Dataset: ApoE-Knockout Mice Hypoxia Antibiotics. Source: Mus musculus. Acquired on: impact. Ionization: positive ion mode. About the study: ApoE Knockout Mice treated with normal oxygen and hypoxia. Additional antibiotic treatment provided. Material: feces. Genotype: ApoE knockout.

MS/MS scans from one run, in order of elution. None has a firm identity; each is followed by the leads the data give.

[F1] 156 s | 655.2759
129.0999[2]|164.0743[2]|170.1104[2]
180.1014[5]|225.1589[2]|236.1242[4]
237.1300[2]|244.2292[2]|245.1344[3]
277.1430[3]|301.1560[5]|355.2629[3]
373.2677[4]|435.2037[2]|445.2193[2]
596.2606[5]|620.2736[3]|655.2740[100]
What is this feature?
Tentative composition C36H39N4O8+. This scan alone may not settle the call.

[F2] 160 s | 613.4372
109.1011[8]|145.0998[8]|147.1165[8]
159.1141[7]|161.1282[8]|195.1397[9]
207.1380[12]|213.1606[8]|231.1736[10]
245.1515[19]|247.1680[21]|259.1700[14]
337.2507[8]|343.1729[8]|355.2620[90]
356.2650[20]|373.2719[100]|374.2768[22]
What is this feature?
Fragments with one fitting formula: 147.1165 C11H15+, 145.0998 C11H13+, 109.1011 C8H13+.

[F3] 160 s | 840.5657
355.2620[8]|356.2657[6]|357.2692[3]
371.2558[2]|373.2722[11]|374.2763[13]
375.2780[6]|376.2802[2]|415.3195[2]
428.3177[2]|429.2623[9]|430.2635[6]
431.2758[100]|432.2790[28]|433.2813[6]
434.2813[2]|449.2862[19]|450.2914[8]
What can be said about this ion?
The ion is C48H80NaO10+. What was isolated is the M+1 isotope of that ion. Confidence 0.92.

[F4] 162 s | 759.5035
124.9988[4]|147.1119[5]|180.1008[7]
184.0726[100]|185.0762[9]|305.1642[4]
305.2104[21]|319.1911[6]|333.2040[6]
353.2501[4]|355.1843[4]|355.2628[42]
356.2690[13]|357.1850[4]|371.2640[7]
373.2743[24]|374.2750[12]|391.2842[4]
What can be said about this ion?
Fragments with one fitting formula: 147.1119 C6H15N2O2+. Candidate ion formulas, none certain: C36H77N2O10P2+ (score 0.12, explains 97%).

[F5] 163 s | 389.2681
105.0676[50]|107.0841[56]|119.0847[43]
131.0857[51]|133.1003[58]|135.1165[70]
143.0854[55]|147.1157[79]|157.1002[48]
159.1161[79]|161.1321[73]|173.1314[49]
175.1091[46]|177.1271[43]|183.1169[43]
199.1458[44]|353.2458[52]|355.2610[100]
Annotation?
The ion is C24H37O4+. Class: Steroids and steroid derivatives. Confidence 0.99.
Peaks: m/z 353.2458 C24H33O2+ | m/z 183.1169 C14H15+ | m/z 177.1271 C12H17O+ | m/z 173.1314 C13H17+ | m/z 161.1321 C12H17+ | m/z 159.1161 C12H15+ | m/z 157.1002 C12H13+ | m/z 147.1157 C11H15+ | m/z 143.0854 C11H11+ | m/z 135.1165 C10H15+ | m/z 133.1003 C10H13+ | m/z 131.0857 C10H11+ | m/z 119.0847 C9H11+ | m/z 107.0841 C8H11+

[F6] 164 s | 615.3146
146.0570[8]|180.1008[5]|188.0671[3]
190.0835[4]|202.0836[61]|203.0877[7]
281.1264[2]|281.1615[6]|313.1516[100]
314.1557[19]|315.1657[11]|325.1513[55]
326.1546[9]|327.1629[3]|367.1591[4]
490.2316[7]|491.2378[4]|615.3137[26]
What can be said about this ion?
[M+Na]+ of C33H44N4O6, probably Urobilinogen, CCC1=C(C)C(Cc2[nH]c(Cc3[nH]c(CC4NC(=O)C(C)=C4CC)c(C)c3CCC(=O)O)c(CCC(=O)O)c2C)NC1=O. Class: Tetrapyrroles and derivatives. Confidence 0.71.
Peaks: m/z 615.3137 C33H44N4NaO6+ (precursor) | m/z 325.1513 C17H22N2NaO3+ | m/z 313.1516 C16H22N2NaO3+ | m/z 281.1615 C16H22N2NaO+ | m/z 202.0836 C10H13NNaO2+ | m/z 190.0835 C9H13NNaO2+ | m/z 180.1008 C10H14NO2+ | m/z 146.0570 C7H9NNaO+
Ranked candidates for C33H44N4O6 [M+Na]+: Urobilinogen, CCC1=C(C)C(Cc2[nH]c(Cc3[nH]c(CC4NC(=O)C(C)=C4CC)c(C)c3CCC(=O)O)c(CCC(=O)O)c2C)NC1=O: 0.71 | CCC1=C(C)C(Cc2[nH]c(Cc3[nH]c(CC4NC(=O)C(CC)=C4C)c(C)c3CCC(=O)O)c(CCC(=O)O)c2C)NC1=O: 0.08 | something else: 0.21

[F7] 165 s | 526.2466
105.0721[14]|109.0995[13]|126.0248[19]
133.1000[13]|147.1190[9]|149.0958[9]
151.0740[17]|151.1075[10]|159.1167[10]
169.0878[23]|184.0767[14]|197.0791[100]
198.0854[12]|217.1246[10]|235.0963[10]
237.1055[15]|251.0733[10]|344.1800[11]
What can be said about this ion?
Fragments with one fitting formula: 159.1167 C12H15+, 149.0958 C10H13O+, 133.1000 C10H13+.

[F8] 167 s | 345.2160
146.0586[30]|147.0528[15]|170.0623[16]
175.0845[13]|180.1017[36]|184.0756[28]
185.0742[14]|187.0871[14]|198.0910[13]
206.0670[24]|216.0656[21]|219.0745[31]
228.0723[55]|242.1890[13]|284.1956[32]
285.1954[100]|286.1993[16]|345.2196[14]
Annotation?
Likely formula C20H28N2O3 ([M+H]+, ion C20H29N2O3+). This scan alone may not settle the call. Confidence 0.72.
Peaks: m/z 345.2196 C20H29N2O3+ (precursor) | m/z 285.1954 C18H25N2O+ | m/z 242.1890 C17H24N+ | m/z 219.0745 C11H11N2O3+ | m/z 216.0656 C12H10NO3+ | m/z 206.0670 C10H10N2O3+• | m/z 198.0910 C13H12NO+ | m/z 184.0756 C12H10NO+ | m/z 180.1017 C10H14NO2+ | m/z 146.0586 C9H8NO+

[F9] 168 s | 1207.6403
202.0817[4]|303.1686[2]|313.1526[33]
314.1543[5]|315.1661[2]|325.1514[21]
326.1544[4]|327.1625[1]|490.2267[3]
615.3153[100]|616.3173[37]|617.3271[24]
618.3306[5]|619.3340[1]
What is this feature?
The ion is C66H88N8NaO12+. Some main peaks are unassigned, so the spectrum may be mixed.

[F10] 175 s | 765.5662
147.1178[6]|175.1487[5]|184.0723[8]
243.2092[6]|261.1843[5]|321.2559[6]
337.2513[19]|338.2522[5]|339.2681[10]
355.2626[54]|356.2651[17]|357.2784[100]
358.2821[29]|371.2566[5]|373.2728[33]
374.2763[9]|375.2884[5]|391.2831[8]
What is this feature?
Tentative composition C48H77O7+. Confidence 0.76.
Peaks: m/z 391.2831 C24H39O4+ | m/z 375.2884 C24H39O3+ | m/z 373.2728 C24H37O3+ | m/z 371.2566 C24H35O3+ | m/z 357.2784 C24H37O2+ | m/z 355.2626 C24H35O2+ | m/z 339.2681 C24H35O+ | m/z 337.2513 C24H33O+ | m/z 321.2559 C24H33+ | m/z 261.1843 C17H25O2+ | m/z 243.2092 C18H27+

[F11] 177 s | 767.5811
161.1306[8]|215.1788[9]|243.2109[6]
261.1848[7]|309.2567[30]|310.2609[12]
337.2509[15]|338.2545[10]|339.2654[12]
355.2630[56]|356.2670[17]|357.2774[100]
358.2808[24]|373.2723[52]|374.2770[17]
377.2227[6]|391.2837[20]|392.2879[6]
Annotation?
Tentatively CC(CCC(=O)OC1CCC2(C)C(C1)CC(O)C1C2CCC2(C)C(C(C)CCC(=O)O)CCC12)C1CCC2C3C(O)CC4CC(O)CCC4(C)C3CCC12C or a related isomer (C48H78O7, [M+H]+). Class: Steroids and steroid derivatives. Confidence 0.52.
Peaks: m/z 391.2837 C24H39O4+ | m/z 377.2227 C29H29+ | m/z 373.2723 C24H37O3+ | m/z 357.2774 C24H37O2+ | m/z 355.2630 C24H35O2+ | m/z 339.2654 C24H35O+ | m/z 337.2509 C24H33O+ | m/z 309.2567 C23H33+ | m/z 261.1848 C17H25O2+ | m/z 243.2109 C18H27+ | m/z 215.1788 C16H23+
Ranked candidates for C48H78O7 [M+H]+: CC(CCC(=O)OC1CCC2(C)C(CCC3C2CC(O)C2(C)C(C(C)CCC(=O)O)CCC32)C1)C1CCC2C3CCC4CC(O)CCC4(C)C3CC(O)C12C: 0.10 | CC(CCC(=O)OC1CCC2(C)C(C1)CC(O)C1C2CCC2(C)C(C(C)CCC(=O)O)CCC12)C1CCC2C3C(O)CC4CC(O)CCC4(C)C3CCC12C: 0.10 | CC(CCC(=O)O)C1CCC2C3C(O)CC4CC(OC(=O)CCC(C)C5CCC6C7CCC8CC(O)CCC8(C)C7CC(O)C56C)CCC4(C)C3CCC12C: 0.04 | CC(CCC(=O)OC1CCC2(C)C(CCC3C2CC(O)C2(C)C(C(C)CCC(=O)O)CCC32)C1)C1CCC2C3C(O)CC4CC(O)CCC4(C)C3CCC12C: 0.03 | something else: 0.73

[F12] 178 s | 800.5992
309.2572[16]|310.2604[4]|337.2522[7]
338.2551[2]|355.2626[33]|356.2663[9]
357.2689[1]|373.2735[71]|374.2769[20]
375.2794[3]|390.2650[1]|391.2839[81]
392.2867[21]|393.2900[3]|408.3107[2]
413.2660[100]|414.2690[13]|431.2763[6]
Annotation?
Tentative composition C48H82NO8+. This ion alone may not settle the call. Confidence 0.66.
Peaks: m/z 431.2763 C26H39O5+ | m/z 413.2660 C26H37O4+ | m/z 391.2839 C24H39O4+ | m/z 373.2735 C24H37O3+ | m/z 355.2626 C24H35O2+ | m/z 337.2522 C24H33O+ | m/z 309.2572 C23H33+

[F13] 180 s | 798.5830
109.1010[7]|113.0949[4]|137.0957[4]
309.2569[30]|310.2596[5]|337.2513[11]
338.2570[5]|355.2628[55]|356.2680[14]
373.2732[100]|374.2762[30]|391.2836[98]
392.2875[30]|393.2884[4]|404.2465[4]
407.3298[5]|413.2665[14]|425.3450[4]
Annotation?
Tentative composition C48H80NO8+. This ion alone may not settle the call. Confidence 0.89.
Peaks: m/z 413.2665 C26H37O4+ | m/z 407.3298 C29H43O+ | m/z 391.2836 C24H39O4+ | m/z 373.2732 C24H37O3+ | m/z 355.2628 C24H35O2+ | m/z 337.2513 C24H33O+ | m/z 309.2569 C23H33+ | m/z 137.0957 C9H13O+ | m/z 113.0949 C7H13O+ | m/z 109.1010 C8H13+

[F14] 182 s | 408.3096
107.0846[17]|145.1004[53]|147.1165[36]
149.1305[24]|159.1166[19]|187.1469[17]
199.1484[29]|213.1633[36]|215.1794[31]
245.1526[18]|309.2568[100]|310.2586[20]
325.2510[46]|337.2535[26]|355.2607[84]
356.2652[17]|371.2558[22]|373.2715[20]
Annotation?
Tentatively 12-Ketolithocholic acid, CC(CCC(=O)O)C1CCC2C3CCC4CC(O)CCC4(C)C3CC(=O)C12C (C24H38O4, [M+NH4]+). Confidence 0.55.
Peaks: m/z 373.2715 C24H37O3+ | m/z 355.2607 C24H35O2+ | m/z 325.2510 C23H33O+ | m/z 309.2568 C23H33+ | m/z 215.1794 C16H23+ | m/z 213.1633 C16H21+ | m/z 187.1469 C14H19+ | m/z 159.1166 C12H15+ | m/z 147.1165 C11H15+ | m/z 145.1004 C11H13+ | m/z 107.0846 C8H11+
Ranked candidates for C24H38O4 [M+NH4]+: 12-Ketolithocholic acid, CC(CCC(=O)O)C1CCC2C3CCC4CC(O)CCC4(C)C3CC(=O)C12C: 0.55 | 7beta-Hydroxy-12-oxo-5beta-cholan-24-oic Acid, CC(CCC(=O)O)C1CCC2C3C(O)CC4CCCCC4(C)C3CC(=O)C12C: 0.07 | 3a,7k-chenodeoxy-cholic-acid, CC(CCC(=O)O)C1CCC2C3C(=O)CC4CC(O)CCC4(C)C3CCC12C: 0.06 | something else: 0.32

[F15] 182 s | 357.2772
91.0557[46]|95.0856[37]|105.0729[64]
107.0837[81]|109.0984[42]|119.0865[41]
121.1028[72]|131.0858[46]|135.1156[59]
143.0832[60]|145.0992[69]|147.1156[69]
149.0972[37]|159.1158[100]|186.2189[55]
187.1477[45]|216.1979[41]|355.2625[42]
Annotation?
The ion is C24H37O2+.

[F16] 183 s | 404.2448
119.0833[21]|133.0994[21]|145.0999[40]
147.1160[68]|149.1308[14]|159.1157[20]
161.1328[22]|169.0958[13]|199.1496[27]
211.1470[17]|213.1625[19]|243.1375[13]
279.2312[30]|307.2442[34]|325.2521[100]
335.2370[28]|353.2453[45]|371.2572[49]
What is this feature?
The ion is C20H38NO5S+. This scan alone may not settle the call. Some main peaks are unassigned, so the spectrum may be mixed.

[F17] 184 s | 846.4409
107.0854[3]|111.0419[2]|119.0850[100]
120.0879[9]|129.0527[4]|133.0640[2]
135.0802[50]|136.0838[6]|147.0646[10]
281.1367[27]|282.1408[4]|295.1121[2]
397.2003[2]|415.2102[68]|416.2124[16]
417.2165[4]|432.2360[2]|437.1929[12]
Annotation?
Tentative composition C48H64NO12+. This ion alone may not settle the call. Confidence 0.71.
Peaks: m/z 437.1929 C26H29O6+ | m/z 415.2102 C24H31O6+ | m/z 281.1367 C15H21O5+ | m/z 147.0646 C6H11O4+ | m/z 135.0802 C9H11O+ | m/z 119.0850 C9H11+

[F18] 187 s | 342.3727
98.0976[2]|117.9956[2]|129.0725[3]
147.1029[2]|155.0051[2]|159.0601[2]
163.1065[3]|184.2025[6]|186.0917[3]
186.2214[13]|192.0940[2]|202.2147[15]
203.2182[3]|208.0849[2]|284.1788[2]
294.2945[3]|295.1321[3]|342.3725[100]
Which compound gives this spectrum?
Tentative composition C22H48NO+.

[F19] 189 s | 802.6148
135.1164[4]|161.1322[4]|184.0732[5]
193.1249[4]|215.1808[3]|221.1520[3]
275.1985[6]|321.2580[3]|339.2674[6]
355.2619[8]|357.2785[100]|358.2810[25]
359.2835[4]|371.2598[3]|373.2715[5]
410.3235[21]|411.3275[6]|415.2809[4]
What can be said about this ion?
[2M+NH4]+ of C24H40O4; probably Deoxycholic acid, CC(CCC(=O)O)C1CCC2C3CCC4CC(O)CCC4(C)C3CC(O)C12C or a near isomer. Class: Steroids and steroid derivatives. This ion alone may not settle the call. Confidence 0.77.
Peaks: m/z 415.2809 C26H39O4+ | m/z 410.3235 C24H44NO4+ | m/z 373.2715 C24H37O3+ | m/z 357.2785 C24H37O2+ | m/z 355.2619 C24H35O2+ | m/z 339.2674 C24H35O+ | m/z 275.1985 C18H27O2+ | m/z 161.1322 C12H17+

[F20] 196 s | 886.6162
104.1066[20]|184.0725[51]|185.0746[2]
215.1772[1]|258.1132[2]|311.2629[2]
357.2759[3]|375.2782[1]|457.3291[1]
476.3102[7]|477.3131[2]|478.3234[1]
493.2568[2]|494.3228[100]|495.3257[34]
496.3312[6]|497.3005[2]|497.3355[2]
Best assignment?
Tentative composition C48H89NO11P+. This scan alone may not settle the call. Confidence 0.75.
Peaks: m/z 494.3228 C24H49NO7P+ | m/z 476.3102 C24H47NO6P+ | m/z 184.0725 C5H15NO4P+ | m/z 104.1066 C5H14NO+

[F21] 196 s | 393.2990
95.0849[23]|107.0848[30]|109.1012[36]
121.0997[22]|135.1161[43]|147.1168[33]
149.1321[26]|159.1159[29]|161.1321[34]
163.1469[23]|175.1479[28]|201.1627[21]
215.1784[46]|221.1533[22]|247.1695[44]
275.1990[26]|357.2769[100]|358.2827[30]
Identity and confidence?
Tentatively Deoxycholic acid, CC(CCC(=O)O)C1CCC2C3CCC4CC(O)CCC4(C)C3CC(O)C12C or a related isomer (C24H40O4, [M+H]+). Class: Steroids and steroid derivatives. Confidence 0.68.
Peaks: m/z 357.2769 C24H37O2+ | m/z 275.1990 C18H27O2+ | m/z 221.1533 C14H21O2+ | m/z 215.1784 C16H23+ | m/z 201.1627 C15H21+ | m/z 175.1479 C13H19+ | m/z 163.1469 C12H19+ | m/z 161.1321 C12H17+ | m/z 159.1159 C12H15+ | m/z 149.1321 C11H17+ | m/z 147.1168 C11H15+ | m/z 135.1161 C10H15+ | m/z 121.0997 C9H13+ | m/z 109.1012 C8H13+ | m/z 107.0848 C8H11+ | m/z 95.0849 C7H11+
Ranked candidates for C24H40O4 [M+H]+: Deoxycholic acid, CC(CCC(=O)O)C1CCC2C3CCC4CC(O)CCC4(C)C3CC(O)C12C: 0.37 | Hyodeoxycholic acid, CC(CCC(=O)O)C1CCC2C3CC(O)C4CC(O)CCC4(C)C3CCC12C: 0.11 | ChenoDeoxyCholic acid, CC(CCC(=O)O)C1CCC2C3C(O)CC4CC(O)CCC4(C)C3CCC12C: 0.11 | CC(CCC(=O)O)C1CCC2C3CCC4CC(O)CCC4(C)C3C(O)CC12C: 0.04 | something else: 0.37

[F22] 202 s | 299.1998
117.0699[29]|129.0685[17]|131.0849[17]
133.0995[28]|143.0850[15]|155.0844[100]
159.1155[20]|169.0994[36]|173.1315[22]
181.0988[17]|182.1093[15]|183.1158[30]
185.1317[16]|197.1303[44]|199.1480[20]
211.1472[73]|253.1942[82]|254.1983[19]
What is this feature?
Likely formula C20H26O2 ([M+H]+, ion C20H27O2+). Confidence 0.81.
Peaks: m/z 253.1942 C19H25+ | m/z 211.1472 C16H19+ | m/z 199.1480 C15H19+ | m/z 185.1317 C14H17+ | m/z 183.1158 C14H15+ | m/z 173.1315 C13H17+ | m/z 159.1155 C12H15+ | m/z 155.0844 C12H11+ | m/z 143.0850 C11H11+ | m/z 131.0849 C10H11+ | m/z 129.0685 C10H9+ | m/z 117.0699 C9H9+
Ranked candidates: CC(C)c1ccc2c(c1)C(O)CC1C(C)(C(=O)O)CCCC21C as [M+H-H2O]+: 0.17 | CC(C)c1ccc2c(c1)CC=C1C(C)(C(=O)O)CCCC12C as [M+H]+: 0.05 | CC(C)c1ccc2c(c1)CC1OC(=O)C3(C)CCCC2(C)C13 as [M+H]+: 0.05 | something else: 0.73

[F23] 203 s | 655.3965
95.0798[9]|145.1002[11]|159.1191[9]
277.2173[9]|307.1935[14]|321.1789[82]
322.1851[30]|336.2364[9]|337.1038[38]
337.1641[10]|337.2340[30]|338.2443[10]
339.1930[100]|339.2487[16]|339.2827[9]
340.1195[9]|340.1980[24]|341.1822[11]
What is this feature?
Tentative composition C40H56NaO6+. This scan alone may not settle the call. Confidence 0.74.
Peaks: m/z 339.2487 C18H36NaO4+ | m/z 337.1641 C18H25O6+ | m/z 145.1002 C11H13+

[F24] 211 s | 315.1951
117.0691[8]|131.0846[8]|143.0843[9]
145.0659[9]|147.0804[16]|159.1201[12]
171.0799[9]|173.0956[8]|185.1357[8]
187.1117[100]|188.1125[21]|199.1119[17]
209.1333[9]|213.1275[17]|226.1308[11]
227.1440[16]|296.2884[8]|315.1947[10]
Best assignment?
Tentatively CC(C)c1ccc2c(c1)C(=O)CC1C(C)(C(=O)O)CCCC21C (C20H26O3, [M+H]+). Class: Prenol lipids. Confidence 0.61.
Peaks: m/z 315.1947 C20H27O3+ (precursor) | m/z 213.1275 C15H17O+ | m/z 199.1119 C14H15O+ | m/z 187.1117 C13H15O+ | m/z 173.0956 C12H13O+ | m/z 171.0799 C12H11O+ | m/z 147.0804 C10H11O+ | m/z 143.0843 C11H11+ | m/z 131.0846 C10H11+ | m/z 117.0691 C9H9+
Ranked candidates for C20H26O3 [M+H]+: CC(C)c1ccc2c(c1)C(=O)CC1C(C)(C(=O)O)CCCC21C: 0.61 | CC(C)c1ccc2c(c1)C(=O)CC1C(C)(C)CCCC21C(=O)O: 0.06 | CC(C)c1ccc2c(c1)C(=O)CC1C(C)(OC=O)CCCC21C: 0.05 | CC(C)c1ccc2c(c1)CC(=O)C1C(C)(C(=O)O)CCCC21C: 0.04 | CC(C)c1ccc2c(c1)C(=O)CC1(C)C(C(=O)O)CCCC21C: 0.04 | something else: 0.20

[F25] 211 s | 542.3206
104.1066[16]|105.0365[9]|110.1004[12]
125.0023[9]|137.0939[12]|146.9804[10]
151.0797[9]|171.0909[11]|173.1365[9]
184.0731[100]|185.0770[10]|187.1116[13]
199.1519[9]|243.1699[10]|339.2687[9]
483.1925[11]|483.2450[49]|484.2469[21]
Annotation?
Tentative composition C26H50NNaO7P+. Class: Glycerophospholipids. Confidence 0.80.
Peaks: m/z 483.2450 C23H41NaO7P+ | m/z 243.1699 C15H24NaO+ | m/z 187.1116 C13H15O+ | m/z 146.9804 C2H5NaO4P+ | m/z 137.0939 C7H14NaO+ | m/z 104.1066 C5H14NO+
